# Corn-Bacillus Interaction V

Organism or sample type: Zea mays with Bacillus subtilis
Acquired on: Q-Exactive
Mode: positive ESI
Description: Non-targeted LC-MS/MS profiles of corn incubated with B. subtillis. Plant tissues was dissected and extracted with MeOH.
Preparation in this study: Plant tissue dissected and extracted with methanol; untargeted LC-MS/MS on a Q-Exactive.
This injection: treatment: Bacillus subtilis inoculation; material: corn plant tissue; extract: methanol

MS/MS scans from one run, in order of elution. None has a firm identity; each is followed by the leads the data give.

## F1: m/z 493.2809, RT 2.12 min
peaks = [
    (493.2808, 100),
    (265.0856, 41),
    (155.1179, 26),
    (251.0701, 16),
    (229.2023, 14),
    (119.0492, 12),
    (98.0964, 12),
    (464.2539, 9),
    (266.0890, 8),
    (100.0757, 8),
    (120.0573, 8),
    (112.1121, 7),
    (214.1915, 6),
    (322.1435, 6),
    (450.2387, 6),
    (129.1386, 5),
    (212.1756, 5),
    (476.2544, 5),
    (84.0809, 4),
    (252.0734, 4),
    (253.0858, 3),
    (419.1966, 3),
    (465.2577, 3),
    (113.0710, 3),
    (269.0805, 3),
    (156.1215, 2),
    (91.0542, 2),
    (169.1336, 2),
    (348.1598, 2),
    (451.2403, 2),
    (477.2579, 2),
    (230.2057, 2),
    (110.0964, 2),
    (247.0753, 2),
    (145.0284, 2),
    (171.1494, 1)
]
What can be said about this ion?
[M+H]+ of C28H36N4O4; a weak lead is O=C1C2c3cc(ccc3OC2c2ccc(O)cc2)C2CC(O)=NCCCN1CCCCNCCCN2 or something close to it. Likely class: 2-arylbenzofuran flavonoids.
Peaks:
- m/z 84.0809 C5H10N+
- m/z 91.0542 C7H7+
- m/z 98.0964 C6H12N+
- m/z 100.0757 C5H10NO+
- m/z 110.0964 C7H12N+
- m/z 112.1121 C7H14N+
- m/z 113.0710 C5H9N2O+
- m/z 119.0492 C8H7O+
- m/z 120.0573 C8H8O+•
- m/z 129.1386 C7H17N2+
- m/z 155.1179 C8H15N2O+
- m/z 169.1336 C9H17N2O+
- m/z 212.1756 C11H22N3O+
- m/z 214.1915 C11H24N3O+
- m/z 229.2023 C11H25N4O+
- m/z 247.0753 C17H11O2+
- m/z 251.0701 C16H11O3+
- m/z 253.0858 C16H13O3+
- m/z 265.0856 C17H13O3+
- m/z 269.0805 C16H13O4+
- m/z 322.1435 C20H20NO3+
- m/z 348.1598 C22H22NO3+
- m/z 419.1966 C25H27N2O4+ loss of C3H10N2
- m/z 450.2387 C26H32N3O4+ loss of C2H5N
- m/z 464.2539 C27H34N3O4+ loss of CH3N
- m/z 476.2544 C28H34N3O4+ loss of NH3
- m/z 493.2808 C28H37N4O4+ (precursor)
Ranked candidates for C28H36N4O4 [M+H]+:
- O=C1C2c3cc(ccc3OC2c2ccc(O)cc2)C2CC(O)=NCCCN1CCCCNCCCN2: 35%
- O=C1CC2NCCCNCCCCN(CCCN1)C(=O)C=Cc1ccc(O)c(c1)Oc1ccc2cc1: 12%
- O=C1CC2NCCCNCCCCN(CCCN1)C(=O)C1c3c(cccc32)OC1c1ccc(O)cc1: 11%
- O=C1CC2NCCCCNCCCN(CCCN1)C(=O)C1c3cc2ccc3OC1c1ccc(O)cc1: 6%
- other: 36%

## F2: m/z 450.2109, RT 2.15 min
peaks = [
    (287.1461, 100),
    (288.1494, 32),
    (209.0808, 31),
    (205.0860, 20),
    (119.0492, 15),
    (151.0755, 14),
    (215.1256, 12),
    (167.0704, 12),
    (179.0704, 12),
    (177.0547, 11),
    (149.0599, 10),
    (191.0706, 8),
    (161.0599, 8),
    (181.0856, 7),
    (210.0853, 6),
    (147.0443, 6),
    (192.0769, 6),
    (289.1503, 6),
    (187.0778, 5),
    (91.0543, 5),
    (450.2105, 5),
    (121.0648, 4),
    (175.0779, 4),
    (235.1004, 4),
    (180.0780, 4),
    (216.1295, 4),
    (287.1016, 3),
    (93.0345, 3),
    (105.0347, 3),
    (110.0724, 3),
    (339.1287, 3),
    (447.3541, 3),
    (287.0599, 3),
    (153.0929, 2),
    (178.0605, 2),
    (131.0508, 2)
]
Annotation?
Ion formula probably C23H32NO8+. A better scan would help confirm this.

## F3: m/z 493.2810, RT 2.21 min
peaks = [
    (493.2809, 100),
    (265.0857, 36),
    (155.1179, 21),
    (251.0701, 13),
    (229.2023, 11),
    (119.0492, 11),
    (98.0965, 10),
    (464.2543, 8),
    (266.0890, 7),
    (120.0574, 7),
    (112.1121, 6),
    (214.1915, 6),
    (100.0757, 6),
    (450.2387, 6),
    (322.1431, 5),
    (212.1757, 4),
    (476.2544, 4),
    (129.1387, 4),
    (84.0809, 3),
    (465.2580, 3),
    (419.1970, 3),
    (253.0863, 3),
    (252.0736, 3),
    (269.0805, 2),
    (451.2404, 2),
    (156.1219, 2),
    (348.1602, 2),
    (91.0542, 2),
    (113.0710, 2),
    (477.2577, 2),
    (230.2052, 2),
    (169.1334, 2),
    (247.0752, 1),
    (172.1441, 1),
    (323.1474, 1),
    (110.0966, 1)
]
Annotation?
[M+H]+ of C28H36N4O4; a weak lead is O=C1C2c3cc(ccc3OC2c2ccc(O)cc2)C2CC(O)=NCCCN1CCCCNCCCN2 or something close to it. Likely class: 2-arylbenzofuran flavonoids.
Peaks:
- m/z 84.0809 C5H10N+
- m/z 91.0542 C7H7+
- m/z 98.0965 C6H12N+
- m/z 100.0757 C5H10NO+
- m/z 112.1121 C7H14N+
- m/z 113.0710 C5H9N2O+
- m/z 119.0492 C8H7O+
- m/z 120.0574 C8H8O+•
- m/z 129.1387 C7H17N2+
- m/z 155.1179 C8H15N2O+
- m/z 169.1334 C9H17N2O+
- m/z 212.1757 C11H22N3O+
- m/z 214.1915 C11H24N3O+
- m/z 229.2023 C11H25N4O+
- m/z 251.0701 C16H11O3+
- m/z 253.0863 C16H13O3+
- m/z 265.0857 C17H13O3+
- m/z 269.0805 C16H13O4+
- m/z 322.1431 C20H20NO3+
- m/z 348.1602 C22H22NO3+
- m/z 419.1970 C25H27N2O4+ loss of C3H10N2
- m/z 450.2387 C26H32N3O4+ loss of C2H5N
- m/z 464.2543 C27H34N3O4+ loss of CH3N
- m/z 476.2544 C28H34N3O4+ loss of NH3
- m/z 493.2809 C28H37N4O4+ (precursor)
Ranked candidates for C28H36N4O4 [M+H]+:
- O=C1C2c3cc(ccc3OC2c2ccc(O)cc2)C2CC(O)=NCCCN1CCCCNCCCN2: 35%
- O=C1CC2NCCCNCCCCN(CCCN1)C(=O)C=Cc1ccc(O)c(c1)Oc1ccc2cc1: 12%
- O=C1CC2NCCCNCCCCN(CCCN1)C(=O)C1c3c(cccc32)OC1c1ccc(O)cc1: 11%
- O=C1CC2NCCCCNCCCN(CCCN1)C(=O)C1c3cc2ccc3OC1c1ccc(O)cc1: 6%
- other: 36%

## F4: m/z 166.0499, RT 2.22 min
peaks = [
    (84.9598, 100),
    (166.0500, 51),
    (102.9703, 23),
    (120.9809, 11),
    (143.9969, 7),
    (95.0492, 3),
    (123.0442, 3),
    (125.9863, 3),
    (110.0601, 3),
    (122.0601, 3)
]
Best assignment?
Reads as calcium adduct ion (CaC2H12N3O3+).

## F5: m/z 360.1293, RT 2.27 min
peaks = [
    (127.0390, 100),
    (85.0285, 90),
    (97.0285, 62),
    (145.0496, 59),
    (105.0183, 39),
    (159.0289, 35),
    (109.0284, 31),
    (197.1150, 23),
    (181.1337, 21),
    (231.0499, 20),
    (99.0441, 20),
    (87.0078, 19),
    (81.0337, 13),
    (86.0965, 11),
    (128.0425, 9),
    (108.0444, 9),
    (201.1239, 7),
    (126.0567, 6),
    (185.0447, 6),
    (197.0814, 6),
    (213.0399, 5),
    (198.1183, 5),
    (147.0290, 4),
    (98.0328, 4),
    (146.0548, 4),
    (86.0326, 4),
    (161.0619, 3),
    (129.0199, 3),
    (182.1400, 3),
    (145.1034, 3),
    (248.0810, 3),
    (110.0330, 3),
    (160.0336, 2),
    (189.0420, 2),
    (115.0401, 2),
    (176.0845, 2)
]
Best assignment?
Likely O=C(O)CC(=O)OCC1OC(Oc2ccccc2)C(O)C(O)C1O or a close isomer (C15H18O9, [M+NH4]+).
Peaks:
- m/z 81.0337 C5H5O+
- m/z 85.0285 C4H5O2+
- m/z 87.0078 C3H3O3+
- m/z 97.0285 C5H5O2+
- m/z 99.0441 C5H7O2+
- m/z 105.0183 C3H5O4+
- m/z 109.0284 C6H5O2+
- m/z 127.0390 C6H7O3+
- m/z 145.0496 C6H9O4+
- m/z 147.0290 C5H7O5+
- m/z 159.0289 C6H7O5+
- m/z 185.0447 C8H9O5+
- m/z 197.0814 C10H13O4+
- m/z 213.0399 C9H9O6+
- m/z 231.0499 C9H11O7+
Ranked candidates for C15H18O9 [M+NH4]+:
- O=C(O)CC(=O)OCC1OC(Oc2ccccc2)C(O)C(O)C1O: 72%
- other: 28%

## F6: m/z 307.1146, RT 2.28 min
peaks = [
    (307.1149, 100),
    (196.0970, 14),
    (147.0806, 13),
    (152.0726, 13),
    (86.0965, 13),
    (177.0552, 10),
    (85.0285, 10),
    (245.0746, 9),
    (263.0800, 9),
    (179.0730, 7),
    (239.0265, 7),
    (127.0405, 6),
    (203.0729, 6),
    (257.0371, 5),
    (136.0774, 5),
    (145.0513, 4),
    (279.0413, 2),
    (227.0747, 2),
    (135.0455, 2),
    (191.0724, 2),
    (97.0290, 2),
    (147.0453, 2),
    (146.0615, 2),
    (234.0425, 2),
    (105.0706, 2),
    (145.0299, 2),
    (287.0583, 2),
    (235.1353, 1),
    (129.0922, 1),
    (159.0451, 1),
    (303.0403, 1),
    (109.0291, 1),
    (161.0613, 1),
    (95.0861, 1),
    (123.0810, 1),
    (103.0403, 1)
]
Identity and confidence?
By mass alone: 123.0810 C8H11O+, 109.0291 C6H5O2+, 105.0706 C8H9+, 97.0290 C5H5O2+, 95.0861 C7H11+, 86.0965 C5H12N+, 85.0285 C4H5O2+.

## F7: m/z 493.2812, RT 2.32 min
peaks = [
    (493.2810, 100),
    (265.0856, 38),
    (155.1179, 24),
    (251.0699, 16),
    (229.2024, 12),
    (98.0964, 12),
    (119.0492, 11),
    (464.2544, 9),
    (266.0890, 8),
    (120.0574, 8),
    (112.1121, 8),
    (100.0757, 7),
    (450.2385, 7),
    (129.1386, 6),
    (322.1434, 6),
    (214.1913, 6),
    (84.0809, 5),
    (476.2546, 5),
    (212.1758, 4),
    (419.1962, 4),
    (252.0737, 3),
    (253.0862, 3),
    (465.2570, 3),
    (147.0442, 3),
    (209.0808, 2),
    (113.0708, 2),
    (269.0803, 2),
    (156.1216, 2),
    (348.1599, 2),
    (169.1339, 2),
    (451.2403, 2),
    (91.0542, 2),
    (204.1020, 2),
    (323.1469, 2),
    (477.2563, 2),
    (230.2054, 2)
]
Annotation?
[M+H]+ of C28H36N4O4; a weak lead is O=C1C2c3cc(ccc3OC2c2ccc(O)cc2)C2CC(O)=NCCCN1CCCCNCCCN2 or something close to it. Likely class: 2-arylbenzofuran flavonoids.
Peaks:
- m/z 84.0809 C5H10N+
- m/z 91.0542 C7H7+
- m/z 98.0964 C6H12N+
- m/z 100.0757 C5H10NO+
- m/z 112.1121 C7H14N+
- m/z 113.0708 C5H9N2O+
- m/z 119.0492 C8H7O+
- m/z 120.0574 C8H8O+•
- m/z 129.1386 C7H17N2+
- m/z 147.0442 C9H7O2+
- m/z 155.1179 C8H15N2O+
- m/z 169.1339 C9H17N2O+
- m/z 204.1020 C12H14NO2+
- m/z 209.0808 C11H13O4+
- m/z 212.1758 C11H22N3O+
- m/z 214.1913 C11H24N3O+
- m/z 229.2024 C11H25N4O+
- m/z 251.0699 C16H11O3+
- m/z 253.0862 C16H13O3+
- m/z 265.0856 C17H13O3+
- m/z 269.0803 C16H13O4+
- m/z 322.1434 C20H20NO3+
- m/z 348.1599 C22H22NO3+
- m/z 419.1962 C25H27N2O4+ loss of C3H10N2
- m/z 450.2385 C26H32N3O4+ loss of C2H5N
- m/z 464.2544 C27H34N3O4+ loss of CH3N
- m/z 476.2546 C28H34N3O4+ loss of NH3
- m/z 493.2810 C28H37N4O4+ (precursor)
Ranked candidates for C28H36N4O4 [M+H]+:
- O=C1C2c3cc(ccc3OC2c2ccc(O)cc2)C2CC(O)=NCCCN1CCCCNCCCN2: 35%
- O=C1CC2NCCCNCCCCN(CCCN1)C(=O)C=Cc1ccc(O)c(c1)Oc1ccc2cc1: 12%
- O=C1CC2NCCCNCCCCN(CCCN1)C(=O)C1c3c(cccc32)OC1c1ccc(O)cc1: 11%
- O=C1CC2NCCCCNCCCN(CCCN1)C(=O)C1c3cc2ccc3OC1c1ccc(O)cc1: 6%
- other: 36%

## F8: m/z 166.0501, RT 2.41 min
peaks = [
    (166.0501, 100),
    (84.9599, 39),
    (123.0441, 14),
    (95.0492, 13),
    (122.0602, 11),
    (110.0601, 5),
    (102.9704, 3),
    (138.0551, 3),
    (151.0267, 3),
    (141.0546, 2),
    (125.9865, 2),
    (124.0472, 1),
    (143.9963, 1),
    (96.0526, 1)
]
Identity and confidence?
Composition C8H8NO3+; not identified further. Possibly formed in the source.
Peaks:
- m/z 95.0492 C6H7O+ loss of C2HNO2
- m/z 110.0601 C6H8NO+ loss of C2O2
- m/z 122.0602 C7H8NO+ loss of CO2
- m/z 123.0441 C7H7O2+ loss of HNCO
- m/z 138.0551 C7H8NO2+ loss of CO
- m/z 166.0501 C8H8NO3+ (precursor)

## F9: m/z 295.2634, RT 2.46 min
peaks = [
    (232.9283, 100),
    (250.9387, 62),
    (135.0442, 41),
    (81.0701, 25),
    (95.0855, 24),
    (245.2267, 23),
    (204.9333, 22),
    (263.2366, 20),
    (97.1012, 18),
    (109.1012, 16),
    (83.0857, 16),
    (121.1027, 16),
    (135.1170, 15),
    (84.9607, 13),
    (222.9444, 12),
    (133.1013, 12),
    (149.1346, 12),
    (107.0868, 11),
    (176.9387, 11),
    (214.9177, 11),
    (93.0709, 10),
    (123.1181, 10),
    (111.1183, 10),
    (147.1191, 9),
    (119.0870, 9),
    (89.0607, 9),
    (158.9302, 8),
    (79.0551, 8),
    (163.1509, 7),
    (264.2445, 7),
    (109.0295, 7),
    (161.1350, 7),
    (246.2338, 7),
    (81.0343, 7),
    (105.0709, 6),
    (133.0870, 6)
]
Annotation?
Ion formula probably C19H35O2+. Some main peaks are unassigned, so the spectrum may be mixed.

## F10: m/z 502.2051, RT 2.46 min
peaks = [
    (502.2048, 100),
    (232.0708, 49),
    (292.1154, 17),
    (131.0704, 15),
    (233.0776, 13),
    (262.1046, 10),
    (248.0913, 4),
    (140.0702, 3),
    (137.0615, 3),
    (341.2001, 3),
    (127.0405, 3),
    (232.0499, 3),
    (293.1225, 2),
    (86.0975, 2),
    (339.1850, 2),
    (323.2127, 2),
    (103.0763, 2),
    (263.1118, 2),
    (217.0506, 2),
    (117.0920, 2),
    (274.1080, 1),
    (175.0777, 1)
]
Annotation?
Likely formula C24H33NO9 ([M+Na]+, ion C24H33NNaO9+). A better scan would help confirm this.
Peaks:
- m/z 86.0975 C5H12N+
- m/z 103.0763 C5H11O2+
- m/z 131.0704 C6H11O3+
- m/z 140.0702 C7H10NO2+
- m/z 217.0506 C12H9O4+
- m/z 232.0708 C11H13NaO4+•
- m/z 233.0776 C11H14NaO4+
- m/z 248.0913 C13H14NO4+
- m/z 262.1046 C12H17NNaO4+
- m/z 263.1118 C11H19O7+
- m/z 292.1154 C13H19NNaO5+
- m/z 293.1225 C12H21O8+
- m/z 502.2048 C24H33NNaO9+ (precursor)
Ranked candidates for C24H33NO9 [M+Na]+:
- COc1cc(C(NCCO)C(CO)Oc2c(OC)cc(C=CCO)cc2OC)cc(OC)c1O (in silico): 14%
- other: 86%

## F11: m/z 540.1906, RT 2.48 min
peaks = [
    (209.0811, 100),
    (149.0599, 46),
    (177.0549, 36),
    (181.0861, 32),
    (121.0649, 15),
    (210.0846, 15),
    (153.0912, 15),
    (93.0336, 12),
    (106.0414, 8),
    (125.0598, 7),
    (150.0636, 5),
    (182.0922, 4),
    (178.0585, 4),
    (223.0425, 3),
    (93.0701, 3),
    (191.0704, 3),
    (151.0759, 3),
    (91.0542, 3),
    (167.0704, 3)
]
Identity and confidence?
By mass alone: 125.0598 C7H9O2+, 121.0649 C8H9O+, 93.0336 C6H5O+.

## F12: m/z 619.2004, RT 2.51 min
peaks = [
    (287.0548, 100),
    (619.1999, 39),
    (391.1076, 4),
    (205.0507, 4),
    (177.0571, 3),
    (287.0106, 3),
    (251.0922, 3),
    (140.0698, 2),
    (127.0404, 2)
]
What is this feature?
Ion formula probably C28H36NaO14+. Another ion of the same compound would help confirm this.
Peaks:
- m/z 287.0548 C15H11O6+
- m/z 619.1999 C28H36NaO14+ (precursor)

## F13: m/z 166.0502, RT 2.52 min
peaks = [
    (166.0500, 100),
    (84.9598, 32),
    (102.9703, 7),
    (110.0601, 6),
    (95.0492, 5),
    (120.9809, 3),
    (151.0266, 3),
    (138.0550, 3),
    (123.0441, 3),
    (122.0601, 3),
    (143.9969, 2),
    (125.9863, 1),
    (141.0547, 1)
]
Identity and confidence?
Reads as calcium adduct ion (CaC2H12N3O3+).

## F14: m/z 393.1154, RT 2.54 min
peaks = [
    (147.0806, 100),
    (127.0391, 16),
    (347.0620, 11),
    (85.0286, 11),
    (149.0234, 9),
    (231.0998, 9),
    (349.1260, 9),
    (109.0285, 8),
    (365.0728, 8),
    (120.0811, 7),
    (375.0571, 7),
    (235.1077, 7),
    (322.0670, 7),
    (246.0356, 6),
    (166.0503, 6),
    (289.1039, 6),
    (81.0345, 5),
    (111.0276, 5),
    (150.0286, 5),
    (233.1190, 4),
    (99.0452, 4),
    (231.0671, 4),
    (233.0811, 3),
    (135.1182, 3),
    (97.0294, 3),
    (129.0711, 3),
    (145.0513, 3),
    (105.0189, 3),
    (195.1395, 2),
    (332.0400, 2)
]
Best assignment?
By mass alone: 127.0391 C6H7O3+, 120.0811 C8H10N+, 109.0285 C6H5O2+, 85.0286 C4H5O2+.

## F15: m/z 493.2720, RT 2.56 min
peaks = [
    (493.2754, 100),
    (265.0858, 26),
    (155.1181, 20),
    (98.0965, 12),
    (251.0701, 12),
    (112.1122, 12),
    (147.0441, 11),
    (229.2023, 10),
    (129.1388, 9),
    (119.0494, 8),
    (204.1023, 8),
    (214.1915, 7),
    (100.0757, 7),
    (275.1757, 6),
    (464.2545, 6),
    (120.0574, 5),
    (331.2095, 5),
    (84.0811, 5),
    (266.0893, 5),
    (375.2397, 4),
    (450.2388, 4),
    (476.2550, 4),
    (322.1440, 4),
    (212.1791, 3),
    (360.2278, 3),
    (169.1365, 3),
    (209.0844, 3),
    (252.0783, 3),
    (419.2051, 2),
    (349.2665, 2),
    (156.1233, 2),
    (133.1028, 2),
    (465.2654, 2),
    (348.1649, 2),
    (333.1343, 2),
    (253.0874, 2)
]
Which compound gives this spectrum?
By mass alone: 155.1181 C8H15N2O+, 129.1388 C7H17N2+, 112.1122 C7H14N+, 100.0757 C5H10NO+, 98.0965 C6H12N+, 84.0811 C5H10N+.

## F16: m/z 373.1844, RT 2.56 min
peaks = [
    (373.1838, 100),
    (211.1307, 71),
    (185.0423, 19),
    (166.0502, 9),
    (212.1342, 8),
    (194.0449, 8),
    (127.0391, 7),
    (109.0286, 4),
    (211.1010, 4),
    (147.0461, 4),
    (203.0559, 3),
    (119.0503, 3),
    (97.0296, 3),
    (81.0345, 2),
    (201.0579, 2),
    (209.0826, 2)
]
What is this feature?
Ion formula probably C16H30NaO8+.
Peaks:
- m/z 109.0286 C6H5O2+
- m/z 127.0391 C6H7O3+
- m/z 185.0423 C6H10NaO5+
- m/z 203.0559 C8H11O6+
- m/z 211.1307 C10H20NaO3+
- m/z 373.1838 C16H30NaO8+ (precursor)
